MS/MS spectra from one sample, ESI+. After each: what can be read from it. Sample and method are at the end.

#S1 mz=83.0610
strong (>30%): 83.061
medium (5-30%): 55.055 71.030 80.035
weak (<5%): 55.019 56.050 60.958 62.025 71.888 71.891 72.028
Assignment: Likely formula C4H6N2 ([M+H]+, ion C4H7N2+). Eluted at 0.9 min.

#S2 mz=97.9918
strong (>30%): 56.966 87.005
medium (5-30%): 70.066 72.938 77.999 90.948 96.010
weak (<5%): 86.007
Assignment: Likely magnesium adduct ion: MgC2H4NS+. Estimated probability 0.91. Eluted at 0.9 min.

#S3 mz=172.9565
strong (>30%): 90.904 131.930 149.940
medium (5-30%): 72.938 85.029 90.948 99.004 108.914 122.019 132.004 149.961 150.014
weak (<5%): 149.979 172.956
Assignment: Likely inorganic or metal-containing ion. Estimated probability 0.80. Eluted at 0.9 min.

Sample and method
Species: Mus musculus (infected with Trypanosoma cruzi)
Mass spectrometer: Q Exactive
Sample: material: blood plasma; health: acute Chagas disease; method: polar C18, positive mode, Q Exactive; latitude and longitude as deposited: 35.19 N, 97.44 W; extract: methanol (100%); treatment: benznidazole
Project: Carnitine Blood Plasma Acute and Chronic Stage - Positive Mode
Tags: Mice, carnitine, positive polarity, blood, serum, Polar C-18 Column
